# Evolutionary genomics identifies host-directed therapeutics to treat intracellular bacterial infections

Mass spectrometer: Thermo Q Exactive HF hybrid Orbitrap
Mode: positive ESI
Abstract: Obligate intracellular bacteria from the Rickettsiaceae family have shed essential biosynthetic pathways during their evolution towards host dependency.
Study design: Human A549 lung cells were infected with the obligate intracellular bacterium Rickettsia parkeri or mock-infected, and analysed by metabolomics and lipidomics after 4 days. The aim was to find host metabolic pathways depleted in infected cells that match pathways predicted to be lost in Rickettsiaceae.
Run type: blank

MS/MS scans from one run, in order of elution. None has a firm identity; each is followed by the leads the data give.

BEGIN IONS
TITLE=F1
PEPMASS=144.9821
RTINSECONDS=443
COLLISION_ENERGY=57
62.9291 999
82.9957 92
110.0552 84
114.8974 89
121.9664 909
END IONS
Reads as inorganic or metal-containing ion.

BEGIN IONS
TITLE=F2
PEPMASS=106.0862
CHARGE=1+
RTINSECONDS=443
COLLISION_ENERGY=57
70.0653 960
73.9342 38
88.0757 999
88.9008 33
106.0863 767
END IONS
Ion C4H12NO2+, likely [M+H]+ of C4H11NO2; structure open.
Annotated peaks: 106.0863 C4H12NO2+ precursor; 88.0757 C4H10NO+ loss of H2O; 70.0653 C4H8N+ loss of 2 H2O
Possible structures for C4H11NO2 [M+H]+ (probability): 7% Diethanolamine, OCCNCCO; 7% 1-[hydroxy(methyl)amino]propan-2-ol, CC(O)CN(C)O; 4% 1-(methylamino)propane-2,2-diol, CNCC(C)(O)O; 4% 1-aminobutane-1,3-diol, CC(O)CC(N)O; 3% 2-(methylamino)propane-1,1-diol, CNC(C)C(O)O; 75% something else

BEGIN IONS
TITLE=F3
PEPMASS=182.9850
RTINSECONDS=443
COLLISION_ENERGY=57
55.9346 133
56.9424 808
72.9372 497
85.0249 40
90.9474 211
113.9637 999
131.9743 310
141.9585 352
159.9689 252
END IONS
Reads as inorganic or metal-containing ion.

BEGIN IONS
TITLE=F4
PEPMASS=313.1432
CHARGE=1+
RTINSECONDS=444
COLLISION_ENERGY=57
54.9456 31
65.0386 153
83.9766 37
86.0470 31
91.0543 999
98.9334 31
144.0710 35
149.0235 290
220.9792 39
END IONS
[M+H]+ of C19H20O4; probably Benzyl butyl phthalate, CCCCOC(=O)c1ccccc1C(=O)OCc1ccccc1 or a near isomer. Likely class: Benzene and substituted derivatives.
Annotated peaks: 149.0235 C8H5O3+; 91.0543 C7H7+; 65.0386 C5H5+
Possible structures for C19H20O4 [M+H]+ (probability): 84% Benzyl butyl phthalate, CCCCOC(=O)c1ccccc1C(=O)OCc1ccccc1; 16% something else

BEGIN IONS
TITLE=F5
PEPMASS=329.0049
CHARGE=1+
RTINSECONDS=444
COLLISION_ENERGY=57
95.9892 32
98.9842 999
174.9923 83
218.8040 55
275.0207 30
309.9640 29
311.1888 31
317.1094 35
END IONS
Tentatively Tris(1-chloro-2-propyl)phosphate, CC(CCl)OP(=O)(OC(C)CCl)OC(C)CCl or a related isomer (C9H18Cl3O4P, [M+H]+). Likely class: Organic phosphoric acids and derivatives. What was isolated is the M+2 isotope of that ion.

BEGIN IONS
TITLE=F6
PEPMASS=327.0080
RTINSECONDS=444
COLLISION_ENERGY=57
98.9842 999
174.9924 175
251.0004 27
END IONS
Ion formula probably C9H19Cl3O4P+.
Possible structures for C9H18Cl3O4P [M+H]+ (probability): 39% Tris(2-chloropropyl) phosphate, CC(Cl)COP(=O)(OCC(C)Cl)OCC(C)Cl; 17% Tris(1-chloro-2-propyl)phosphate, CC(CCl)OP(=O)(OC(C)CCl)OC(C)CCl; 6% bis(1-chloropropan-2-yl) 2-chloropropyl phosphate, CC(Cl)COP(=O)(OC(C)CCl)OC(C)CCl; 4% 1-chloropropan-2-yl bis(2-chloropropyl) phosphate, CC(Cl)COP(=O)(OCC(C)Cl)OC(C)CCl; 4% Tris(3-chloropropyl) phosphate, O=P(OCCCCl)(OCCCCl)OCCCCl; 30% something else

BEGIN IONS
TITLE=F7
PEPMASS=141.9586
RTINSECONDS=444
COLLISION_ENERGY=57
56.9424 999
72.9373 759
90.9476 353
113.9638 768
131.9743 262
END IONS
Reads as inorganic or metal-containing ion.

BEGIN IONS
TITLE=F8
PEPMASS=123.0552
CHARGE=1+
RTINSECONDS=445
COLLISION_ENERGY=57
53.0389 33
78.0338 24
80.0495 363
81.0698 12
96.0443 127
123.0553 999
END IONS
[M+H]+ of C6H6N2O, probably Nicotinamide, NC(=O)c1cccnc1. Likely class: Pyridines and derivatives.
Annotated peaks: 123.0553 C6H7N2O+ precursor; 96.0443 C5H6NO+ loss of HCN; 80.0495 C5H6N+ loss of HNCO; 78.0338 C5H4N+ loss of CH3NO; 53.0389 C4H5+ loss of C2H2N2O
Possible structures for C6H6N2O [M+H]+ (probability): 88% Nicotinamide, NC(=O)c1cccnc1; 12% something else

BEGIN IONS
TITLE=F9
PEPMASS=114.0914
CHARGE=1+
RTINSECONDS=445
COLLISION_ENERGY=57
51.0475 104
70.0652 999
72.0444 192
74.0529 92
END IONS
Ion C6H12NO+, likely [M+H]+ of C6H11NO; structure open.
Annotated peaks: 72.0444 C3H6NO+ loss of C3H6; 70.0652 C4H8N+ loss of C2H4O
Possible structures for C6H11NO [M+H]+ (probability): 14% 2,4,5-trimethyl-2,5-dihydro-1,3-oxazole, CC1=NC(C)OC1C; 86% something else

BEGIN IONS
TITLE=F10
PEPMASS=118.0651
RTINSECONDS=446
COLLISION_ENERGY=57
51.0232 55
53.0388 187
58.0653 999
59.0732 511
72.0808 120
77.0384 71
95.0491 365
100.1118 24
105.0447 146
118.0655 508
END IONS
The ion is C8H8N+.

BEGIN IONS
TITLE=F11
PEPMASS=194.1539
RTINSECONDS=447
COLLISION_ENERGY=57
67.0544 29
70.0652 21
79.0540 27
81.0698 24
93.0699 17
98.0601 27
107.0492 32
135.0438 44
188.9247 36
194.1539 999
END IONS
Ion C12H20NO+, likely [M+H]+ of C12H19NO; structure open.
Annotated peaks: 194.1539 C12H20NO+ precursor; 107.0492 C7H7O+ loss of C5H13N; 98.0601 C5H8NO+ loss of C7H12; 93.0699 C7H9+; 81.0698 C6H9+; 79.0540 C6H7+; 70.0652 C4H8N+; 67.0544 C5H7+
Possible structures for C12H19NO [M+H]+ (probability): 17% 1-azatricyclo[7.3.1.05,13]tridecan-2-one, O=C1CCC2CCCC3CCCN1C32; 83% something else

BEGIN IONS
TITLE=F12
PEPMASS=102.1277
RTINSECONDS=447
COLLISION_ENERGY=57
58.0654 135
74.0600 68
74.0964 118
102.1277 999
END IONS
Ion C6H16N+, likely [M+H]+ of C6H15N; structure open. Likely class: Organonitrogen compounds.
Annotated peaks: 102.1277 C6H16N+ precursor; 74.0964 C4H12N+ loss of C2H4; 58.0654 C3H8N+ loss of C3H8
Possible structures for C6H15N [M+H]+ (probability): 41% Triethylamine, CCN(CC)CC; 23% hexylamine, CCCCCCN; 4% 1,3-Dimethylbutylamine, CC(C)CC(C)N; 32% something else

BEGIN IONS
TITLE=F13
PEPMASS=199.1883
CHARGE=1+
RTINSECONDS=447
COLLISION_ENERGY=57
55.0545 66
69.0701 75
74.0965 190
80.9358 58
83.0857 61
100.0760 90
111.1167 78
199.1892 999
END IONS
Tentatively Azacyclotridecan-2-one, O=C1CCCCCCCCCCCN1 (C12H23NO, [M+H]+). What was isolated is the M+1 isotope of that ion.

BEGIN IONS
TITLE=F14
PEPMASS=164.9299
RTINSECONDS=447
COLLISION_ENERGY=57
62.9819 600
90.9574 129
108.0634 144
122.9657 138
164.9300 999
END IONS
Reads as inorganic or metal-containing ion.

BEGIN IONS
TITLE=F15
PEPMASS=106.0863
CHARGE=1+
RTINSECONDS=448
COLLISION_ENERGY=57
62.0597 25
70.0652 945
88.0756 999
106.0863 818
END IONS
[M+H]+ of C4H11NO2; probably Diethanolamine, OCCNCCO or a near isomer. Likely class: Organonitrogen compounds.
Annotated peaks: 106.0863 C4H12NO2+ precursor; 88.0756 C4H10NO+ loss of H2O; 70.0652 C4H8N+ loss of 2 H2O
Possible structures for C4H11NO2 [M+H]+ (probability): 48% Diethanolamine, OCCNCCO; 52% something else

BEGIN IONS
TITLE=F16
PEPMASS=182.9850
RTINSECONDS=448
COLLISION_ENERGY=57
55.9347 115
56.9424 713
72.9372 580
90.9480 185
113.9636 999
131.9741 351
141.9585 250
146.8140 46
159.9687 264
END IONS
Reads as inorganic or metal-containing ion.

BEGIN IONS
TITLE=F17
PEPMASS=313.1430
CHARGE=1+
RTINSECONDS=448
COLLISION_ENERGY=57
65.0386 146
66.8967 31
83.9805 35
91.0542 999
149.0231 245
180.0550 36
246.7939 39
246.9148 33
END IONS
[M+H]+ of C19H20O4; probably Benzyl butyl phthalate, CCCCOC(=O)c1ccccc1C(=O)OCc1ccccc1 or a near isomer. Likely class: Benzene and substituted derivatives.
Annotated peaks: 149.0231 C8H5O3+; 91.0542 C7H7+; 65.0386 C5H5+
Possible structures for C19H20O4 [M+H]+ (probability): 84% Benzyl butyl phthalate, CCCCOC(=O)c1ccccc1C(=O)OCc1ccccc1; 16% something else

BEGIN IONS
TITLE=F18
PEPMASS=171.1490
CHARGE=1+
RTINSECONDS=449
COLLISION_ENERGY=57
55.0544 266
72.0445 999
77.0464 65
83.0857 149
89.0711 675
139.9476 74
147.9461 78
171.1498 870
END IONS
[M+H]+ of C9H18N2O, probably 3-Cyclohexyl-1,1-dimethylurea, CN(C)C(=O)NC1CCCCC1.
Annotated peaks: 171.1498 C9H19N2O+ precursor; 89.0711 C3H9N2O+ loss of C6H10; 83.0857 C6H11+ from *C1CCCCC1; 72.0445 C3H6NO+ loss of C6H13N; 55.0544 C4H7+
Possible structures for C9H18N2O [M+H]+ (probability): 71% 3-Cyclohexyl-1,1-dimethylurea, CN(C)C(=O)NC1CCCCC1; 29% something else

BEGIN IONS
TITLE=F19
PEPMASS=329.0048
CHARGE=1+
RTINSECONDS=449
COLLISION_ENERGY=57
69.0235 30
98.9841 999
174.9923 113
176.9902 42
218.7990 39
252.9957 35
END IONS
Ion formula probably C9H19Cl3O4P+. Likely class: Organic phosphoric acids and derivatives. What was isolated is the M+2 isotope of that ion.

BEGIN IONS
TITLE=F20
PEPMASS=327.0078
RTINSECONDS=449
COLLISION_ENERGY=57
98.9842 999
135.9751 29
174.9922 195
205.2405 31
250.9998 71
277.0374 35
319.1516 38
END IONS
Ion formula probably C9H19Cl3O4P+.
Possible structures for C9H18Cl3O4P [M+H]+ (probability): 38% Tris(2-chloropropyl) phosphate, CC(Cl)COP(=O)(OCC(C)Cl)OCC(C)Cl; 17% Tris(1-chloro-2-propyl)phosphate, CC(CCl)OP(=O)(OC(C)CCl)OC(C)CCl; 6% bis(1-chloropropan-2-yl) 2-chloropropyl phosphate, CC(Cl)COP(=O)(OC(C)CCl)OC(C)CCl; 4% 1-chloropropan-2-yl bis(2-chloropropyl) phosphate, CC(Cl)COP(=O)(OCC(C)Cl)OC(C)CCl; 4% Tris(3-chloropropyl) phosphate, O=P(OCCCCl)(OCCCCl)OCCCCl; 31% something else

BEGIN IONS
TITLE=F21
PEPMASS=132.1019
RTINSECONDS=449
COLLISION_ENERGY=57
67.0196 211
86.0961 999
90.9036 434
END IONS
Ion C6H14NO2+, likely [M+H]+ of C6H13NO2; structure open. Likely class: Carboxylic acids and derivatives.
Annotated peaks: 86.0961 C5H12N+ loss of CH2O2
Possible structures for C6H13NO2 [M+H]+ (probability): 27% Isoleucine, CCC(C)C(N)C(=O)O; 3% Leucine, CC(C)CC(N)C(=O)O; 70% something else

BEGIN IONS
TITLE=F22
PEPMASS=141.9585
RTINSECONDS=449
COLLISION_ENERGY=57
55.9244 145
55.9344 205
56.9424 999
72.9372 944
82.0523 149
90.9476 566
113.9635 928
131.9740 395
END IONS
Reads as inorganic or metal-containing ion.

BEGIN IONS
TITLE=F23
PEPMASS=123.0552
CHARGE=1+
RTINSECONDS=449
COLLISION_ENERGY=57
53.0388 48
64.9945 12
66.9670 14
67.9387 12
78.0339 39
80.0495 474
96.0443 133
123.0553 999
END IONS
[M+H]+ of C6H6N2O, probably Nicotinamide, NC(=O)c1cccnc1. Likely class: Pyridines and derivatives.
Annotated peaks: 123.0553 C6H7N2O+ precursor; 96.0443 C5H6NO+ loss of HCN; 80.0495 C5H6N+ loss of HNCO; 78.0339 C5H4N+ loss of CH3NO; 53.0388 C4H5+ loss of C2H2N2O
Possible structures for C6H6N2O [M+H]+ (probability): 88% Nicotinamide, NC(=O)c1cccnc1; 12% something else

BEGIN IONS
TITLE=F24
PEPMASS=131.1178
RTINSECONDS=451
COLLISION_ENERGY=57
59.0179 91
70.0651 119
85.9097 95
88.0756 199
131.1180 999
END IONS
Ion C6H15N2O+, likely [M+H]+ of C6H14N2O; structure open.
Annotated peaks: 131.1180 C6H15N2O+ precursor; 88.0756 C4H10NO+ loss of C2H5N; 70.0651 C4H8N+ loss of C2H7NO

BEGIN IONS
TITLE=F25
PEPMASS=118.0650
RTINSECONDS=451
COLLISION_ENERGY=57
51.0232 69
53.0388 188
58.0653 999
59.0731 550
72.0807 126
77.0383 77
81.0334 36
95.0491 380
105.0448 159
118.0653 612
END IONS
The ion is C8H8N+. The spectrum may be mixed.

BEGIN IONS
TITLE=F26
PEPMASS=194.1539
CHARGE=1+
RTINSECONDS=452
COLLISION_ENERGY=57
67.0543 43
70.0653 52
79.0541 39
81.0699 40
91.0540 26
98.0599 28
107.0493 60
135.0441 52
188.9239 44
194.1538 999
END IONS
Ion C12H20NO+, likely [M+H]+ of C12H19NO; structure open.
Annotated peaks: 194.1538 C12H20NO+ precursor; 107.0493 C7H7O+ loss of C5H13N; 98.0599 C5H8NO+ loss of C7H12; 91.0540 C7H7+; 81.0699 C6H9+; 79.0541 C6H7+; 70.0653 C4H8N+; 67.0543 C5H7+
Possible structures for C12H19NO [M+H]+ (probability): 17% 1-azatricyclo[7.3.1.05,13]tridecan-2-one, O=C1CCC2CCCC3CCCN1C32; 83% something else

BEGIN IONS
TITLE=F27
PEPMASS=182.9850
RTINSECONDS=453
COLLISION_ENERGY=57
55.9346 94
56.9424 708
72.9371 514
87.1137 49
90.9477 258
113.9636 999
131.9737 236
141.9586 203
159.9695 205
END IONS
Reads as inorganic or metal-containing ion.

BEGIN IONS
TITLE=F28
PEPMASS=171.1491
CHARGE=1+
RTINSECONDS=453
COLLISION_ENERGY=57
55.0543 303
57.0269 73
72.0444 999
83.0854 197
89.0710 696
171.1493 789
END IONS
Ion C9H19N2O+, likely [M+H]+ of C9H18N2O; structure open.
Annotated peaks: 171.1493 C9H19N2O+ precursor; 89.0710 C3H9N2O+ loss of C6H10; 83.0854 C6H11+ loss of C3H8N2O; 72.0444 C3H6NO+ loss of C6H13N; 55.0543 C4H7+
Possible structures for C9H18N2O [M+H]+ (probability): 28% 3-Cyclohexyl-1,1-dimethylurea, CN(C)C(=O)NC1CCCCC1; 72% something else

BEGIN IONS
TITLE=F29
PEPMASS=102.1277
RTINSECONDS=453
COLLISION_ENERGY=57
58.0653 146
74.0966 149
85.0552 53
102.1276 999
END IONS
Ion C6H16N+, likely [M+H]+ of C6H15N; structure open. Likely class: Organonitrogen compounds.
Annotated peaks: 102.1276 C6H16N+ precursor; 74.0966 C4H12N+ loss of C2H4; 58.0653 C3H8N+ loss of C3H8
Possible structures for C6H15N [M+H]+ (probability): 41% Triethylamine, CCN(CC)CC; 26% hexylamine, CCCCCCN; 4% 1,3-Dimethylbutylamine, CC(C)CC(C)N; 29% something else

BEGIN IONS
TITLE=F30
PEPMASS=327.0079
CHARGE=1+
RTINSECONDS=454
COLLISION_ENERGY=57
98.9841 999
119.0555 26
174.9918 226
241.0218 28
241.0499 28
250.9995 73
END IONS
Ion formula probably C9H19Cl3O4P+.
Possible structures for C9H18Cl3O4P [M+H]+ (probability): 39% Tris(2-chloropropyl) phosphate, CC(Cl)COP(=O)(OCC(C)Cl)OCC(C)Cl; 17% Tris(1-chloro-2-propyl)phosphate, CC(CCl)OP(=O)(OC(C)CCl)OC(C)CCl; 6% bis(1-chloropropan-2-yl) 2-chloropropyl phosphate, CC(Cl)COP(=O)(OC(C)CCl)OC(C)CCl; 4% 1-chloropropan-2-yl bis(2-chloropropyl) phosphate, CC(Cl)COP(=O)(OCC(C)Cl)OC(C)CCl; 4% Tris(3-chloropropyl) phosphate, O=P(OCCCCl)(OCCCCl)OCCCCl; 30% something else

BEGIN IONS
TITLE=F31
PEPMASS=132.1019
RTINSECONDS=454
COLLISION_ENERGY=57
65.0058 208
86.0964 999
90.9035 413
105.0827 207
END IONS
Ion C6H14NO2+, likely [M+H]+ of C6H13NO2; structure open. Likely class: Carboxylic acids and derivatives.
Annotated peaks: 86.0964 C5H12N+ loss of CH2O2
Possible structures for C6H13NO2 [M+H]+ (probability): 11% Isoleucine, CCC(C)C(N)C(=O)O; 4% Leucine, CC(C)CC(N)C(=O)O; 85% something else

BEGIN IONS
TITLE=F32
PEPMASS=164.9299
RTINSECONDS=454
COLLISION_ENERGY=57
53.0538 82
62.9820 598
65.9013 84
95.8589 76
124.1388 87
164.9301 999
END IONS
Reads as inorganic or metal-containing ion.

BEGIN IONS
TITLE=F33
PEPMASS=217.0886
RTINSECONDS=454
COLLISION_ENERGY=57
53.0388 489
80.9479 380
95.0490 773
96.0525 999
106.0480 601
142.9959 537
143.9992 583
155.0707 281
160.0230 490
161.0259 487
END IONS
Probably not a sample metabolite as such: magnesium adduct ion, MgC4H16N3O4Na+.

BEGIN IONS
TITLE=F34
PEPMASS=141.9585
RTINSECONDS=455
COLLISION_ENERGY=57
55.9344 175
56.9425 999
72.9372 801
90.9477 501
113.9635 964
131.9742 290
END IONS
Reads as inorganic or metal-containing ion.
